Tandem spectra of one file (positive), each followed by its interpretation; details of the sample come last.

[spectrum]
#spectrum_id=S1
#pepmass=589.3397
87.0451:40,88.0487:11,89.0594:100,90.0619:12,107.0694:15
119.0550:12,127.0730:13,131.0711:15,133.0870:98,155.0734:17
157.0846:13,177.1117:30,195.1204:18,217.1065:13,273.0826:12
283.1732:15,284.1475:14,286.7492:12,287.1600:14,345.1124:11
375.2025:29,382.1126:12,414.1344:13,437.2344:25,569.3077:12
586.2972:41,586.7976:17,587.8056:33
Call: Low-mass fragments fit 107.0694 C4H11O3+, 89.0594 C4H9O2+. Possible markers: 89.0594 (polyethylene glycol unit). tR 2.7 min.

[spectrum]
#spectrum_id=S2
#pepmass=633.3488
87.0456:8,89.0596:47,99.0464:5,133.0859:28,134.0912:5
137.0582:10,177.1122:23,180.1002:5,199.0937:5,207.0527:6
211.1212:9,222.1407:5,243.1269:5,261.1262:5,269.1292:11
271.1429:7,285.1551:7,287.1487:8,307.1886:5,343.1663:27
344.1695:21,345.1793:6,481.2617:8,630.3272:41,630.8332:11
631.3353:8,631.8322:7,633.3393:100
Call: Low-mass fragments fit 133.0859 C6H13O3+, 89.0596 C4H9O2+. Possible markers: 133.0859 (polyethylene glycol unit), 89.0596 (polyethylene glycol unit). tR 2.7 min.

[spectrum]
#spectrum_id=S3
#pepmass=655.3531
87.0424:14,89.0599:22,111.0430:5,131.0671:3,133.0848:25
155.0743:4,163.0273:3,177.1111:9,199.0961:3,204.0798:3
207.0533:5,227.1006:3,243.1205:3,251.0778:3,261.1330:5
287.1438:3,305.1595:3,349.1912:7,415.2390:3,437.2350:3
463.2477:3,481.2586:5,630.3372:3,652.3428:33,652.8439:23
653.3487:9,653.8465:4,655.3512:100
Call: Low-mass fragments fit 89.0599 C4H9O2+. Possible markers: 89.0599 (polyethylene glycol unit). tR 2.7 min.

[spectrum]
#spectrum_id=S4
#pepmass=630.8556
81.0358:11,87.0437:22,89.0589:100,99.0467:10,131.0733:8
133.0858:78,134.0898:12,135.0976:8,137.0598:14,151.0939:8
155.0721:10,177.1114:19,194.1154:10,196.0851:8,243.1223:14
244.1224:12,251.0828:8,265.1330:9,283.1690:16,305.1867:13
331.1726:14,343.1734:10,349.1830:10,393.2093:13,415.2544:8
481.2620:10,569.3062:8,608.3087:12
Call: Low-mass fragments fit 133.0858 C6H13O3+, 89.0589 C4H9O2+, 87.0437 C4H7O2+. Possible markers: 133.0858 (polyethylene glycol unit), 89.0589 (polyethylene glycol unit). tR 2.7 min.

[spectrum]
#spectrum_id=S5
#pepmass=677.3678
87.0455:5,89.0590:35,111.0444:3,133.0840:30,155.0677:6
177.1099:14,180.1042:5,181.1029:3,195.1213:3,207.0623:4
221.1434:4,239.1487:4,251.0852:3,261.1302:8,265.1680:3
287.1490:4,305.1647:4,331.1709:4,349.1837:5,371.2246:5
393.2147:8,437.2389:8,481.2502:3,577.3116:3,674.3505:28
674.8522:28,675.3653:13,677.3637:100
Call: Low-mass fragments fit 111.0444 C6H7O2+, 89.0590 C4H9O2+. Possible markers: 89.0590 (polyethylene glycol unit). tR 2.7 min.

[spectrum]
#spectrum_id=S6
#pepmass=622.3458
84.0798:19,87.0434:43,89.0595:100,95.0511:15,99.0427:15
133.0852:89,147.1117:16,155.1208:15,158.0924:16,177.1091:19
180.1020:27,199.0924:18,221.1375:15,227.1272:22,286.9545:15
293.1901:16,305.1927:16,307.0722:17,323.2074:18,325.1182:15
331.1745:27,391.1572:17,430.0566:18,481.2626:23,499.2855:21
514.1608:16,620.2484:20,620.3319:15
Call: Low-mass fragments fit 147.1117 C6H15N2O2+, 89.0595 C4H9O2+, 87.0434 C4H7O2+, 84.0798 C5H10N+. Possible markers: 89.0595 (polyethylene glycol unit), 84.0798 (lysine or pipecolate immonium). tR 2.7 min.

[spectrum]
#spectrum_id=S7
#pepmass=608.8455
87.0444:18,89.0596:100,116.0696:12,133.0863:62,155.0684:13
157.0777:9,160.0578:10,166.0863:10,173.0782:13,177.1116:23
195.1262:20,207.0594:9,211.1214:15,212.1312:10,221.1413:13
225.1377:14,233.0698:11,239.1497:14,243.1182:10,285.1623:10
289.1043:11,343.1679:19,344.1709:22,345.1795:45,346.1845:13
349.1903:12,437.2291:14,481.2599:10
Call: Low-mass fragments fit 133.0863 C6H13O3+, 116.0696 C5H10NO2+, 89.0596 C4H9O2+, 87.0444 C4H7O2+. Possible markers: 133.0863 (polyethylene glycol unit), 89.0596 (polyethylene glycol unit). tR 2.7 min.

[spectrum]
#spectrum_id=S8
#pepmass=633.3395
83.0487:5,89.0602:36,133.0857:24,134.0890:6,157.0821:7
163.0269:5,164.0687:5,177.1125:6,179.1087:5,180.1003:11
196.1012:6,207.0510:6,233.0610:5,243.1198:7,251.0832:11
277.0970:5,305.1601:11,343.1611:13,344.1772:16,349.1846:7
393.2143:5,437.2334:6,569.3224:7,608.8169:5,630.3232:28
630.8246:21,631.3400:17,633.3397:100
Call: Mass differences fit CH2O2 + H2O to 569.3224. Low-mass fragments fit 133.0857 C6H13O3+, 89.0602 C4H9O2+. Possible markers: 133.0857 (polyethylene glycol unit), 89.0602 (polyethylene glycol unit). tR 2.7 min.

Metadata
Organism: Homo sapiens
Instrument: maXis
Extract: methanol-water (1:1)
Clinical group: liver cirrhosis
Method: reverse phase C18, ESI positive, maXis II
Material: feces
Dataset: twin study
